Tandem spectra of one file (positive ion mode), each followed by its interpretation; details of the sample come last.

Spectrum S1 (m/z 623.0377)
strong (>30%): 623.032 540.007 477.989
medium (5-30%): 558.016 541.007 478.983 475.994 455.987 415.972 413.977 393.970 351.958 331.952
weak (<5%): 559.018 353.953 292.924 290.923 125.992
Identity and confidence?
Reads as inorganic or metal-containing ion. Estimated probability 0.80. RT 4.3 min.

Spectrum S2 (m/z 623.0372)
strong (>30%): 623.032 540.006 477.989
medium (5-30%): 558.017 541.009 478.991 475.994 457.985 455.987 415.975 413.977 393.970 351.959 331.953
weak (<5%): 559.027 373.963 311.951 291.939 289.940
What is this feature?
Reads as inorganic or metal-containing ion. A better scan would help confirm this. Estimated probability 0.77. RT 4.8 min.

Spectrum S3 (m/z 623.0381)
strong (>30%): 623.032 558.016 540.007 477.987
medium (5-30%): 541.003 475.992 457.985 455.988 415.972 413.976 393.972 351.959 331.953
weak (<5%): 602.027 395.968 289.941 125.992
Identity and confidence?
Reads as inorganic or metal-containing ion. A better scan would help confirm this. Estimated probability 0.77. RT 5.3 min.

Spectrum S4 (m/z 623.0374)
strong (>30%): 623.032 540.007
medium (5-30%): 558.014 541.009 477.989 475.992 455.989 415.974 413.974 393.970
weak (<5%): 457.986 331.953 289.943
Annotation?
Reads as inorganic or metal-containing ion. A better scan would help confirm this. Estimated probability 0.77. RT 5.9 min.

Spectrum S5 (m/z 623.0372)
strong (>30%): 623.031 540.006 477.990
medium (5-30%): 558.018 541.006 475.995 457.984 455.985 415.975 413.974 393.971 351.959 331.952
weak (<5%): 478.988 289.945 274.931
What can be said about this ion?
Reads as inorganic or metal-containing ion. A better scan would help confirm this. Estimated probability 0.78. RT 6.4 min.

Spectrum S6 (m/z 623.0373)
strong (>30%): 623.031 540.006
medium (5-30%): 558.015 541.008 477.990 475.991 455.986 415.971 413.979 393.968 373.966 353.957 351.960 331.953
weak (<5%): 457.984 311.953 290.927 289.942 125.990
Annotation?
Reads as inorganic or metal-containing ion. A better scan would help confirm this. Estimated probability 0.78. RT 6.9 min.

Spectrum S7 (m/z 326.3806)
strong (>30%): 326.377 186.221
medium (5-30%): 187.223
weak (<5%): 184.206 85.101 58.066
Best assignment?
[M]+ of C22H48N; a weak lead is Didecyl-dimethylammonium, CCCCCCCCCC[N+](C)(C)CCCCCCCCCC or something close to it. A better scan would help confirm this. Estimated probability 0.55. RT 7.4 min.
Fragment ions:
- m/z 58.066 C3H8N+
- m/z 85.101 C6H13+
- m/z 184.206 C12H26N+
- m/z 186.221 C12H28N+
- m/z 326.377 precursor
Chance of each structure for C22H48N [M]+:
- 0.43 Didecyl-dimethylammonium, CCCCCCCCCC[N+](C)(C)CCCCCCCCCC
- 0.57 none of these

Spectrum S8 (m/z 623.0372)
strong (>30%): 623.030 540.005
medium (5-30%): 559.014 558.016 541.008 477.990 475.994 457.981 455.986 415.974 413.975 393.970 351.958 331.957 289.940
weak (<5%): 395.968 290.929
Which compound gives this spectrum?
Reads as inorganic or metal-containing ion. A better scan would help confirm this. Estimated probability 0.77. RT 7.4 min.

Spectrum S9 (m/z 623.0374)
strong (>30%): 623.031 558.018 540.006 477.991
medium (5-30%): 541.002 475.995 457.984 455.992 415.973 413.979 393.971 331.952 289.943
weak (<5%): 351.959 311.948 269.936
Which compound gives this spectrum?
Reads as inorganic or metal-containing ion. A better scan would help confirm this. Estimated probability 0.78. RT 8.0 min.

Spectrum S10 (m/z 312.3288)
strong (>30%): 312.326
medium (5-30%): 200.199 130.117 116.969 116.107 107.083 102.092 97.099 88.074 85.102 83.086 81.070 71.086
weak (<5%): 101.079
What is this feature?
Best ion formula, uncertain: C20H42NO+. Estimated probability 0.66. RT 9.2 min.
Fragment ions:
- m/z 71.086 C5H11+
- m/z 81.070 C6H9+
- m/z 83.086 C6H11+
- m/z 85.102 C6H13+
- m/z 88.074 C4H10NO+
- m/z 97.099 C7H13+
- m/z 102.092 C5H12NO+
- m/z 107.083 C8H11+
- m/z 116.107 C6H14NO+
- m/z 200.199 C12H26NO+
- m/z 312.326 precursor
Chance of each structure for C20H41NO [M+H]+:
- 0.22 Icosanamide, CCCCCCCCCCCCCCCCCCCC(N)=O
- 0.78 none of these

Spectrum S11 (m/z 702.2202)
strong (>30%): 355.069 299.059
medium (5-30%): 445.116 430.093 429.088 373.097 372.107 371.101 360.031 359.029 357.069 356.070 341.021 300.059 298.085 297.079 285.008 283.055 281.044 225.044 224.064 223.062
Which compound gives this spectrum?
Reads as siloxane background ion. Estimated probability 0.95. RT 9.5 min.

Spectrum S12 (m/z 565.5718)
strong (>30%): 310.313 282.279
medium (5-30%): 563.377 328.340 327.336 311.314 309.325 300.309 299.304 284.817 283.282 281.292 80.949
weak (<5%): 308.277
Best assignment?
Likely N-[2-(hexadecanoylamino)ethyl]octadecanamide, CCCCCCCCCCCCCCCCCC(=O)NCCNC(=O)CCCCCCCCCCCCCCC or a close isomer (C36H72N2O2, [M+H]+). Likely class: Fatty Acyls. Estimated probability 0.73. RT 9.7 min.
Fragment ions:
- m/z 281.292 C18H37N2+
- m/z 282.279 C18H36NO+
- m/z 299.304 C18H39N2O+
- m/z 309.325 C20H41N2+
- m/z 327.336 C20H43N2O+
Chance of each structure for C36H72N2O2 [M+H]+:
- 0.73 N-[2-(hexadecanoylamino)ethyl]octadecanamide, CCCCCCCCCCCCCCCCCC(=O)NCCNC(=O)CCCCCCCCCCCCCCC
- 0.27 none of these

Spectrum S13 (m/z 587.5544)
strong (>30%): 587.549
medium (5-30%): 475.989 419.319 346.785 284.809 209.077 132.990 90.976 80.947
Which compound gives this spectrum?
The ion is C36H72N2NaO2+. This ion alone may not settle the call. RT 9.7 min.

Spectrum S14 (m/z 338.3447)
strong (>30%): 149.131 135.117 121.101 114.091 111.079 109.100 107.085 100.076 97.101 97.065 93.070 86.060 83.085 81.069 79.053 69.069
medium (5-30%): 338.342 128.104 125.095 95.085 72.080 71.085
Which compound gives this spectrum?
Ion C22H44NO+, likely [M+H]+ of C22H43NO; structure open. Estimated probability 0.92. RT 9.7 min.
Fragment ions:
- m/z 69.069 C5H9+
- m/z 71.085 C5H11+
- m/z 72.080 C4H10N+
- m/z 79.053 C6H7+
- m/z 81.069 C6H9+
- m/z 83.085 C6H11+
- m/z 86.060 C4H8NO+
- m/z 93.070 C7H9+
- m/z 95.085 C7H11+
- m/z 97.065 C6H9O+
- m/z 97.101 C7H13+
- m/z 100.076 C5H10NO+
- m/z 107.085 C8H11+
- m/z 109.100 C8H13+
- m/z 111.079 C7H11O+
- m/z 114.091 C6H12NO+
- m/z 121.101 C9H13+
- m/z 125.095 C8H13O+
- m/z 135.117 C10H15+
- m/z 149.131 C11H17+
- m/z 338.342 precursor

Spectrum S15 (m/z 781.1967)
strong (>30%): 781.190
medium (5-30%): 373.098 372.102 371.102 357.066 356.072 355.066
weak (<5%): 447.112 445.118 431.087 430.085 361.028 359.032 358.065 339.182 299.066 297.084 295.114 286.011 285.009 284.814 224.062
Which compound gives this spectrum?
Reads as siloxane background ion. A better scan would help confirm this. Estimated probability 0.93. RT 10.0 min.

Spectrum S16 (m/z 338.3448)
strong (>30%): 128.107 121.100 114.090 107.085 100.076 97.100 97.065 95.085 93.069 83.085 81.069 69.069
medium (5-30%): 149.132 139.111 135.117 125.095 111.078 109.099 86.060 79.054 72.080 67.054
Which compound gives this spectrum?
Probably FA 22:1 amide, C22H43NO, as [M+H]+. Estimated probability 0.82. RT 10.2 min.
Fragment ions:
- m/z 67.054 C5H7+
- m/z 69.069 C5H9+
- m/z 72.080 C4H10N+
- m/z 79.054 C6H7+
- m/z 81.069 C6H9+
- m/z 83.085 C6H11+
- m/z 86.060 C4H8NO+
- m/z 93.069 C7H9+
- m/z 95.085 C7H11+
- m/z 97.065 C6H9O+
- m/z 97.100 C7H13+
- m/z 100.076 C5H10NO+
- m/z 107.085 C8H11+
- m/z 109.099 C8H13+
- m/z 111.078 C7H11O+
- m/z 114.090 C6H12NO+
- m/z 121.100 C9H13+
- m/z 125.095 C8H13O+
- m/z 128.107 C7H14NO+
- m/z 135.117 C10H15+
- m/z 139.111 C9H15O+
- m/z 149.132 C11H17+

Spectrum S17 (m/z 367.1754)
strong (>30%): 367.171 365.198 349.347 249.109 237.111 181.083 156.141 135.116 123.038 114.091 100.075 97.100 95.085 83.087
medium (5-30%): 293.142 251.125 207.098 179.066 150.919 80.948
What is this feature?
Best ion formula, uncertain: C19H27O7+. A better scan would help confirm this. RT 10.4 min.

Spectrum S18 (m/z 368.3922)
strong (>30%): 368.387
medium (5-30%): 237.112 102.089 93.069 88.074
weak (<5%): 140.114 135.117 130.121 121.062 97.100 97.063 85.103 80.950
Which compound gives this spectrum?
Best ion formula, uncertain: C24H50NO+. A better scan would help confirm this. Estimated probability 0.66. RT 10.4 min.
Fragment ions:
- m/z 88.074 C4H10NO+
- m/z 93.069 C7H9+
- m/z 97.063 C6H9O+
- m/z 97.100 C7H13+
- m/z 130.121 C7H16NO+
- m/z 135.117 C10H15+
- m/z 368.387 precursor
Chance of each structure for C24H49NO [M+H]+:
- 0.34 4-icosylmorpholine, CCCCCCCCCCCCCCCCCCCCN1CCOCC1
- 0.66 none of these

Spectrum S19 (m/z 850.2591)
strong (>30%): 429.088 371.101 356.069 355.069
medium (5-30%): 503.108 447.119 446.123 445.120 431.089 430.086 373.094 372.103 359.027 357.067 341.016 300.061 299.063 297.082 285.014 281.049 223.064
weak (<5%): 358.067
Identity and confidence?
Reads as siloxane background ion. Estimated probability 0.95. RT 10.4 min.

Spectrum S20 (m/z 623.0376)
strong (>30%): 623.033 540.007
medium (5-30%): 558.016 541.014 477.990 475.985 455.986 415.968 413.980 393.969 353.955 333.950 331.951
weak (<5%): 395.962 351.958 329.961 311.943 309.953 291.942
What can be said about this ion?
Reads as inorganic or metal-containing ion. A better scan would help confirm this. Estimated probability 0.77. RT 10.5 min.

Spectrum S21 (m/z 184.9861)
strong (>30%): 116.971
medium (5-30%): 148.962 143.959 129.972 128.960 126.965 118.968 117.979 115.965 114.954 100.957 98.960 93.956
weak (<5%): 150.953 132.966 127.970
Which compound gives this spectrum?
Reads as inorganic or metal-containing ion. Estimated probability 0.80. RT 10.8 min.

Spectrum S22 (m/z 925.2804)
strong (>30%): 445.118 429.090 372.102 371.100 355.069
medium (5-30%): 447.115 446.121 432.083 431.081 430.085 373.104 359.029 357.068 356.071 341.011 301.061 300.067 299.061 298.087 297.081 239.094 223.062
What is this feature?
Reads as siloxane background ion. Estimated probability 0.95. RT 10.9 min.

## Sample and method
MS platform: maXis
This injection: run type: blank
Title: IBD Severity Part 2 Human Samples
Repository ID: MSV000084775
